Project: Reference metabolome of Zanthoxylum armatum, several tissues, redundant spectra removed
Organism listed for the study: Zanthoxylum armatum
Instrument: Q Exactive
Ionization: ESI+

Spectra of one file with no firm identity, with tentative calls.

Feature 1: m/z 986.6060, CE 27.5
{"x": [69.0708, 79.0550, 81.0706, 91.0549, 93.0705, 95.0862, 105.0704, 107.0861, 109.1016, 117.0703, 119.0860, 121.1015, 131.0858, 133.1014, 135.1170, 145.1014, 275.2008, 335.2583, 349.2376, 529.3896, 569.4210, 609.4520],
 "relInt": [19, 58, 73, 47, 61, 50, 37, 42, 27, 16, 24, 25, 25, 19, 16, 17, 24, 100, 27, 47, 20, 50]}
Fragments with one fitting formula: 145.1014 C11H13+, 135.1170 C10H15+, 133.1014 C10H13+, 131.0858 C10H11+, 121.1015 C9H13+, 119.0860 C9H11+, 117.0703 C9H9+, 109.1016 C8H13+, 107.0861 C8H11+, 105.0704 C8H9+, 95.0862 C7H11+, 93.0705 C7H9+, 91.0549 C7H7+, 81.0706 C6H9+. Formula: undetermined. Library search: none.

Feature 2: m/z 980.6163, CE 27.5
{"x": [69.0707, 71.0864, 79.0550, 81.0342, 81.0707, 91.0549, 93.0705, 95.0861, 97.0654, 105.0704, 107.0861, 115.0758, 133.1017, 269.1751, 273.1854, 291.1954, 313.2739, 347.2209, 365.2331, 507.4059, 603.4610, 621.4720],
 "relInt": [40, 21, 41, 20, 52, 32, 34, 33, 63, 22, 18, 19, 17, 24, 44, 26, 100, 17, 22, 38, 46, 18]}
Fragments with one fitting formula: 133.1017 C10H13+, 115.0758 C6H11O2+, 107.0861 C8H11+, 105.0704 C8H9+, 97.0654 C6H9O+, 95.0861 C7H11+, 93.0705 C7H9+, 91.0549 C7H7+, 81.0342 C5H5O+. Formula: undetermined. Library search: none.

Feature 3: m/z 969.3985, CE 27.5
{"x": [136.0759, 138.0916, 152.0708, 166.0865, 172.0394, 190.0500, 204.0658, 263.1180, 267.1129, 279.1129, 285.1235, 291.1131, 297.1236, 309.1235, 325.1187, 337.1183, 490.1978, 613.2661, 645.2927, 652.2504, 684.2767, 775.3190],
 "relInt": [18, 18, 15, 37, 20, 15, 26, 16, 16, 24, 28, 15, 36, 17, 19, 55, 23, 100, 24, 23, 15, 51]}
Mass differences fit C12H20O10 to 645.2927. Fragments with one fitting formula: 152.0708 C8H10NO2+, 138.0916 C8H12NO+, 136.0759 C8H10NO+. Formula: undetermined. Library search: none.

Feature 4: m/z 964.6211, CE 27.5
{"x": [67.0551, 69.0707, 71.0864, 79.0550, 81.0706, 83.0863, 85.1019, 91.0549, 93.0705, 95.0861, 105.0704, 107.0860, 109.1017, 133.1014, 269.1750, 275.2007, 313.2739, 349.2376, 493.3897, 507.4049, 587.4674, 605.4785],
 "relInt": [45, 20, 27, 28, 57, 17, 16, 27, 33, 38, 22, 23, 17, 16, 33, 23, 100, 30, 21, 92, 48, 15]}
Fragments with one fitting formula: 133.1014 C10H13+, 109.1017 C8H13+, 107.0860 C8H11+, 105.0704 C8H9+, 95.0861 C7H11+, 93.0705 C7H9+, 91.0549 C7H7+, 85.1019 C6H13+, 83.0863 C6H11+, 81.0706 C6H9+, 79.0550 C6H7+. Formula: undetermined. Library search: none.

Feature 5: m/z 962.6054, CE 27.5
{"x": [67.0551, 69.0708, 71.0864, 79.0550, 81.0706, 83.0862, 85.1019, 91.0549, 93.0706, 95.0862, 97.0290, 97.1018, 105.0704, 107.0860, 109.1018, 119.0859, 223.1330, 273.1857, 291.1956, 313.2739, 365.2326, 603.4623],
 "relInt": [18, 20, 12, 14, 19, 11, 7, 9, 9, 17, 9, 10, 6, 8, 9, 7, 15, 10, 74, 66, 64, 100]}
Best ion formula, uncertain: C49H88NO17+.
Peaks:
- 603.4623 C37H63O6+
- 365.2326 C21H33O5+
- 313.2739 C19H37O3+
- 291.1956 C18H27O3+
- 273.1857 C18H25O2+
- 223.1330 C13H19O3+
- 119.0859 C9H11+
- 109.1018 C8H13+
- 107.0860 C8H11+
- 105.0704 C8H9+
- 97.1018 C7H13+
- 97.0290 C5H5O2+
- 95.0862 C7H11+
- 93.0706 C7H9+
- 91.0549 C7H7+
- 85.1019 C6H13+
- 83.0862 C6H11+
- 81.0706 C6H9+
- 79.0550 C6H7+
- 71.0864 C5H11+
- 69.0708 C5H9+
- 67.0551 C5H7+

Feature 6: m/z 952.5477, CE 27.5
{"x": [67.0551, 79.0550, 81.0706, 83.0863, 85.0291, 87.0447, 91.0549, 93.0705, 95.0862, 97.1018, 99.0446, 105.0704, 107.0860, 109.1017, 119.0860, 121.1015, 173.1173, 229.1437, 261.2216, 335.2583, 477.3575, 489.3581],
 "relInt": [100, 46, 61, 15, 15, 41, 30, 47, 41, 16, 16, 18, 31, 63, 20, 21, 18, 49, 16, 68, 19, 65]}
Fragments with one fitting formula: 173.1173 C9H17O3+, 121.1015 C9H13+, 119.0860 C9H11+, 109.1017 C8H13+, 107.0860 C8H11+, 105.0704 C8H9+, 99.0446 C5H7O2+, 97.1018 C7H13+, 95.0862 C7H11+, 93.0705 C7H9+, 91.0549 C7H7+, 87.0447 C4H7O2+, 85.0291 C4H5O2+, 83.0863 C6H11+, 81.0706 C6H9+, 79.0550 C6H7+. Formula: undetermined. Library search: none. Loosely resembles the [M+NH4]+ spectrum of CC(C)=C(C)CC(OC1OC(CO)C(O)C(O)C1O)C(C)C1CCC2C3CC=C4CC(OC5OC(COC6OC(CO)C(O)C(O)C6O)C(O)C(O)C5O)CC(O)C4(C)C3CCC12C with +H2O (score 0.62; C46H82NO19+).

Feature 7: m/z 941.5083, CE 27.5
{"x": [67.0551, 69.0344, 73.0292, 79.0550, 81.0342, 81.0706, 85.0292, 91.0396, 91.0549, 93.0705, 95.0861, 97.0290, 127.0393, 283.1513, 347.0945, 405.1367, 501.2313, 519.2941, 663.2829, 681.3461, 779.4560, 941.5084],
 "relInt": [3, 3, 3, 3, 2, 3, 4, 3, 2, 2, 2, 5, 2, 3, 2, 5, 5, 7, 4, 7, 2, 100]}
Ion C46H78NaO18+, likely [M+Na]+ of C46H78O18; structure open.
Peaks:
- 941.5084 C46H78NaO18+ precursor
- 779.4560 C40H68NaO13+
- 681.3461 C33H54NaO13+
- 663.2829 C28H48NaO16+
- 519.2941 C27H44NaO8+
- 501.2313 C22H38NaO11+
- 405.1367 C15H26NaO11+
- 127.0393 C6H7O3+
- 97.0290 C5H5O2+
- 95.0861 C7H11+
- 93.0705 C7H9+
- 91.0549 C7H7+
- 91.0396 C3H7O3+
- 85.0292 C4H5O2+
- 81.0706 C6H9+
- 81.0342 C5H5O+
- 79.0550 C6H7+
- 73.0292 C3H5O2+
- 69.0344 C4H5O+
- 67.0551 C5H7+

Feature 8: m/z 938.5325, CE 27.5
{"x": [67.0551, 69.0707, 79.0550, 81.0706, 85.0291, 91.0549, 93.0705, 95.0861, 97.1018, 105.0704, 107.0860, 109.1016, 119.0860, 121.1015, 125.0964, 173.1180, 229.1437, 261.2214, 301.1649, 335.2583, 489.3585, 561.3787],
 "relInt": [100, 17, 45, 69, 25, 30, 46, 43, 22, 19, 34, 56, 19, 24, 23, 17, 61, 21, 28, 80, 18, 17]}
Fragments with one fitting formula: 173.1180 C9H17O3+, 125.0964 C8H13O+, 121.1015 C9H13+, 119.0860 C9H11+, 109.1016 C8H13+, 107.0860 C8H11+, 105.0704 C8H9+, 97.1018 C7H13+, 95.0861 C7H11+, 93.0705 C7H9+, 91.0549 C7H7+, 85.0291 C4H5O2+, 81.0706 C6H9+, 79.0550 C6H7+. Formula: undetermined. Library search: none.

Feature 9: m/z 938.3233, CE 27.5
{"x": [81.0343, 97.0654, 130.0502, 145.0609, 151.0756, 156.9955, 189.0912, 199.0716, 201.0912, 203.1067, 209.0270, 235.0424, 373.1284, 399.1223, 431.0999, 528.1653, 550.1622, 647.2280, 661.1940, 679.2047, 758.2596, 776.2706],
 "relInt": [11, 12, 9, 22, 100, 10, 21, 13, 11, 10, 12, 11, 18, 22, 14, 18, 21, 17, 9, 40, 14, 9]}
Mass differences fit C6H12O6 to 758.2596. Fragments with one fitting formula: 145.0609 C5H9N2O3+, 130.0502 C5H8NO3+, 97.0654 C6H9O+, 81.0343 C5H5O+. Formula: undetermined. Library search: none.

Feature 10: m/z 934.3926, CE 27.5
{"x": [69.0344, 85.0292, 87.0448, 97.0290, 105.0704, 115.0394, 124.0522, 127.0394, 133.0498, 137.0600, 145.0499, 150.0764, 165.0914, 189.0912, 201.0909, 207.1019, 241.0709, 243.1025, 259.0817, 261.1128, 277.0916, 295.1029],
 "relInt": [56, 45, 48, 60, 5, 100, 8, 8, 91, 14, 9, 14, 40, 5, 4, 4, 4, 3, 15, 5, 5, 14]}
Fragments with one fitting formula: 150.0764 C5H12NO4+, 145.0499 C6H9O4+, 133.0498 C5H9O4+, 127.0394 C6H7O3+, 115.0394 C5H7O3+, 105.0704 C8H9+, 97.0290 C5H5O2+, 87.0448 C4H7O2+, 85.0292 C4H5O2+. Formula: undetermined. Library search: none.

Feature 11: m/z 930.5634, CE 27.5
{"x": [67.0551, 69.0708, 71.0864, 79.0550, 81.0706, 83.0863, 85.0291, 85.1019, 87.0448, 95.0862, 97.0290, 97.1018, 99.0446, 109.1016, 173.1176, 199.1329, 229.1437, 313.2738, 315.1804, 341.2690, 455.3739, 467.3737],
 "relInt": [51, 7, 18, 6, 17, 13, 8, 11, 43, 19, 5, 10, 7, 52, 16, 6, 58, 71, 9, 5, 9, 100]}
Ion C44H84NO19+, likely [M+NH4]+ of C44H80O19; structure open.
Peaks:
- 467.3737 C28H51O5+
- 455.3739 C27H51O5+
- 341.2690 C20H37O4+
- 315.1804 C16H27O6+
- 313.2738 C19H37O3+
- 229.1437 C12H21O4+
- 199.1329 C11H19O3+
- 173.1176 C9H17O3+
- 109.1016 C8H13+
- 99.0446 C5H7O2+
- 97.1018 C7H13+
- 97.0290 C5H5O2+
- 95.0862 C7H11+
- 87.0448 C4H7O2+
- 85.1019 C6H13+
- 85.0291 C4H5O2+
- 83.0863 C6H11+
- 81.0706 C6H9+
- 79.0550 C6H7+
- 71.0864 C5H11+
- 69.0708 C5H9+
- 67.0551 C5H7+

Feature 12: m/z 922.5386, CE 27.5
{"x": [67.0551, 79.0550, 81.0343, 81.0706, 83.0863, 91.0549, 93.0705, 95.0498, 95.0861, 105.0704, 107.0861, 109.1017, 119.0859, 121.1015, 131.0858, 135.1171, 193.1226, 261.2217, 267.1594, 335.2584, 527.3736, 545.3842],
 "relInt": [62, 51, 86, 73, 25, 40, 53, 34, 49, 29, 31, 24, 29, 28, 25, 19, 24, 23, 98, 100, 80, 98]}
Fragments with one fitting formula: 135.1171 C10H15+, 131.0858 C10H11+, 121.1015 C9H13+, 119.0859 C9H11+, 109.1017 C8H13+, 107.0861 C8H11+, 105.0704 C8H9+, 95.0861 C7H11+, 95.0498 C6H7O+, 93.0705 C7H9+, 91.0549 C7H7+, 83.0863 C6H11+, 81.0706 C6H9+, 81.0343 C5H5O+. Formula: undetermined. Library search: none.

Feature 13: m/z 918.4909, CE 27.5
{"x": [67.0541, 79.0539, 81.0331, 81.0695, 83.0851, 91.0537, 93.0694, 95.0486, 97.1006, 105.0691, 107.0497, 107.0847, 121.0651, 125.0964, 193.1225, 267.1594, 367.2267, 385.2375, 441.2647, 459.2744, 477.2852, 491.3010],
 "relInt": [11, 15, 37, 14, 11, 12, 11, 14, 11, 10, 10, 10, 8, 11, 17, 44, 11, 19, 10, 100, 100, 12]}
Fragments with one fitting formula: 125.0964 C8H13O+, 121.0651 C8H9O+, 107.0497 C7H7O+, 81.0695 C6H9+, 79.0539 C6H7+, 67.0541 C5H7+. Formula: undetermined. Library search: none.

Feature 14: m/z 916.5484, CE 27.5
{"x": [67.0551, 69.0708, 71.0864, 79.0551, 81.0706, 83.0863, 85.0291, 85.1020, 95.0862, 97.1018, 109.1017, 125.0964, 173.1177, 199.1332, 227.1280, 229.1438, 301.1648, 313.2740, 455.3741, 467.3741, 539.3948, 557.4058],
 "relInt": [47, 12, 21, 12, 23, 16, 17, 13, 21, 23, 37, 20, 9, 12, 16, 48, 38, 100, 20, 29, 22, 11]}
Fragments with one fitting formula: 173.1177 C9H17O3+, 125.0964 C8H13O+, 109.1017 C8H13+, 97.1018 C7H13+, 95.0862 C7H11+, 85.1020 C6H13+, 85.0291 C4H5O2+, 83.0863 C6H11+, 81.0706 C6H9+. Formula: undetermined. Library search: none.

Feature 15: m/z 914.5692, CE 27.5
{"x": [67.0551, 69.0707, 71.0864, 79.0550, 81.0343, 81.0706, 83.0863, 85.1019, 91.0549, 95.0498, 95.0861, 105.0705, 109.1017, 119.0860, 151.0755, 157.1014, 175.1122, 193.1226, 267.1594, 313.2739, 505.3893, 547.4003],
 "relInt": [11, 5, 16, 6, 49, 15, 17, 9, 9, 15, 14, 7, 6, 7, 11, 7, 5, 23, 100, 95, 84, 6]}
Fragments with one fitting formula: 157.1014 C12H13+, 119.0860 C9H11+, 109.1017 C8H13+, 105.0705 C8H9+, 95.0861 C7H11+, 95.0498 C6H7O+, 91.0549 C7H7+, 85.1019 C6H13+, 83.0863 C6H11+, 81.0706 C6H9+, 81.0343 C5H5O+, 79.0550 C6H7+. Formula: undetermined. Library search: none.

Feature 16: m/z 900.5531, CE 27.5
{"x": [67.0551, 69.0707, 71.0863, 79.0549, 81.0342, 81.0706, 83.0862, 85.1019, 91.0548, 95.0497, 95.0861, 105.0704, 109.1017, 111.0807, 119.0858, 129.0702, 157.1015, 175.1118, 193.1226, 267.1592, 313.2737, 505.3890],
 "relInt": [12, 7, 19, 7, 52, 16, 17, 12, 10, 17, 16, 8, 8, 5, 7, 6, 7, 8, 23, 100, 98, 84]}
Fragments with one fitting formula: 157.1015 C12H13+, 129.0702 C10H9+, 119.0858 C9H11+, 111.0807 C7H11O+, 109.1017 C8H13+, 105.0704 C8H9+, 95.0861 C7H11+, 95.0497 C6H7O+, 91.0548 C7H7+, 85.1019 C6H13+, 83.0862 C6H11+, 81.0706 C6H9+, 81.0342 C5H5O+, 79.0549 C6H7+. Formula: undetermined. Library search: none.

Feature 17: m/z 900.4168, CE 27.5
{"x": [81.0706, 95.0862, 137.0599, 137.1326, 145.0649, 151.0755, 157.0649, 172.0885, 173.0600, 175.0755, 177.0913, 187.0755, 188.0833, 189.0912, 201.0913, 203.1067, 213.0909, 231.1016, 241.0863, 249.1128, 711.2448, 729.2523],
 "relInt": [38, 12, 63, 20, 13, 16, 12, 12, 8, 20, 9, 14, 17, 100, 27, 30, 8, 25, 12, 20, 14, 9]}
Fragments with one fitting formula: 137.1326 C10H17+, 95.0862 C7H11+, 81.0706 C6H9+. Formula: undetermined. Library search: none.

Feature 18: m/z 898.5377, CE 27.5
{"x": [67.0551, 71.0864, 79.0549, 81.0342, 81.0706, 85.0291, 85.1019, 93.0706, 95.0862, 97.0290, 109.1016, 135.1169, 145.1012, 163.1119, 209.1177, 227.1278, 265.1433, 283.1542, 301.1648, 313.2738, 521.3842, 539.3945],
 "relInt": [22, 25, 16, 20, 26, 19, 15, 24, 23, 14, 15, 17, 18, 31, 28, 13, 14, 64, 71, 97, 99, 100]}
Best ion formula, uncertain: C43H80NO18+.
Peaks:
- 539.3945 C31H55O7+
- 521.3842 C31H53O6+
- 313.2738 C19H37O3+
- 301.1648 C15H25O6+
- 283.1542 C15H23O5+
- 265.1433 C15H21O4+
- 227.1278 C12H19O4+
- 209.1177 C12H17O3+
- 163.1119 C11H15O+
- 145.1012 C11H13+
- 135.1169 C10H15+
- 109.1016 C8H13+
- 97.0290 C5H5O2+
- 95.0862 C7H11+
- 93.0706 C7H9+
- 85.1019 C6H13+
- 85.0291 C4H5O2+
- 81.0706 C6H9+
- 81.0342 C5H5O+
- 79.0549 C6H7+
- 71.0864 C5H11+
- 67.0551 C5H7+

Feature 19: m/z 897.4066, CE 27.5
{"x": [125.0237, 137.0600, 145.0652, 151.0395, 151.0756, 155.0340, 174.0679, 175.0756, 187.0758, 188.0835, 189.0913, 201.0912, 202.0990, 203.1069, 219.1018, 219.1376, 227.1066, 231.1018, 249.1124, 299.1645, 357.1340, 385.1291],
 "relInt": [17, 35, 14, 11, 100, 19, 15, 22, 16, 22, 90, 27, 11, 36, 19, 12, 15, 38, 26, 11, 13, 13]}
[M+H]+ of C51H60O14; a weak lead is COc1ccc(C2OCC3C2COC3C2C(=O)C=C3OCOC3(Oc3ccc(C4OCC5C(c6ccc(OCC=C(C)CCC=C(C)C)c(OC)c6)OCC45)cc3OC)C2O)cc1OC or something close to it.
Peaks:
- 385.1291 C21H21O7+
- 357.1340 C20H21O6+
- 299.1645 C19H23O3+
- 249.1124 C14H17O4+
- 231.1018 C14H15O3+
- 227.1066 C15H15O2+
- 219.1376 C14H19O2+
- 219.1018 C13H15O3+
- 203.1069 C13H15O2+
- 202.0990 C13H14O2+•
- 201.0912 C13H13O2+
- 189.0913 C12H13O2+
- 188.0835 C12H12O2+•
- 187.0758 C12H11O2+
- 175.0756 C11H11O2+
- 174.0679 C11H10O2+•
- 155.0340 C7H7O4+
- 151.0756 C9H11O2+
- 151.0395 C8H7O3+
- 145.0652 C10H9O+
- 137.0600 C8H9O2+
- 125.0237 C6H5O3+
Candidates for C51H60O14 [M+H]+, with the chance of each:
- 0.33 COc1ccc(C2OCC3C2COC3C2C(=O)C=C3OCOC3(Oc3ccc(C4OCC5C(c6ccc(OCC=C(C)CCC=C(C)C)c(OC)c6)OCC45)cc3OC)C2O)cc1OC
- 0.67 not listed

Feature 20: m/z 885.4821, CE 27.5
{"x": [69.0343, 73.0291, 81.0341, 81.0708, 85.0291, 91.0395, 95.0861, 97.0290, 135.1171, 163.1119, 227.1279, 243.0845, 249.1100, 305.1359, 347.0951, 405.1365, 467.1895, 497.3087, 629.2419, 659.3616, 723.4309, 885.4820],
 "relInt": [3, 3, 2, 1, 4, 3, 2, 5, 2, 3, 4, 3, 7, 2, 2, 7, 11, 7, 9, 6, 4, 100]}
Ion C43H74NaO17+, likely [M+Na]+ of C43H74O17; structure open.
Peaks:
- 885.4820 C43H74NaO17+ precursor
- 723.4309 C37H64NaO12+
- 659.3616 C31H56NaO13+
- 629.2419 C27H42NaO15+
- 497.3087 C25H46NaO8+
- 467.1895 C21H32NaO10+
- 405.1365 C15H26NaO11+
- 347.0951 C12H20NaO10+
- 305.1359 C15H22NaO5+
- 249.1100 C12H18NaO4+
- 243.0845 C9H16NaO6+
- 227.1279 C12H19O4+
- 163.1119 C11H15O+
- 135.1171 C10H15+
- 97.0290 C5H5O2+
- 95.0861 C7H11+
- 91.0395 C3H7O3+
- 85.0291 C4H5O2+
- 81.0708 C6H9+
- 81.0341 C5H5O+
- 73.0291 C3H5O2+
- 69.0343 C4H5O+

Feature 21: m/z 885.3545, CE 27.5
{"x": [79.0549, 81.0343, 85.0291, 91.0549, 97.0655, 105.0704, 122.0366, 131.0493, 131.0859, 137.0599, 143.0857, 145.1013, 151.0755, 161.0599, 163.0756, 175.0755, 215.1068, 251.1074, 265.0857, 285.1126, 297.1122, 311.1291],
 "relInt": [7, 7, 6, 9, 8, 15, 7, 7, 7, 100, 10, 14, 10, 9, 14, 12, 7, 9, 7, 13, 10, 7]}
Fragments with one fitting formula: 145.1013 C11H13+, 143.0857 C11H11+, 131.0859 C10H11+, 105.0704 C8H9+, 97.0655 C6H9O+, 91.0549 C7H7+, 85.0291 C4H5O2+, 81.0343 C5H5O+, 79.0549 C6H7+. Formula: undetermined. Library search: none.

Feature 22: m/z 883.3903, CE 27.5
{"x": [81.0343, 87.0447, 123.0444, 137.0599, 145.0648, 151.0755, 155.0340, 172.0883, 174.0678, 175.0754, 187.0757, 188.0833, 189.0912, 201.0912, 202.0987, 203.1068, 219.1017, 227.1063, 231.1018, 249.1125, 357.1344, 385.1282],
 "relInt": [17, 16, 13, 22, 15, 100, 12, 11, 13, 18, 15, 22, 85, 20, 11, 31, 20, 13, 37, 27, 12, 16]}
Fragments with one fitting formula: 123.0444 C7H7O2+, 87.0447 C4H7O2+, 81.0343 C5H5O+. Formula: undetermined. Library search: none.
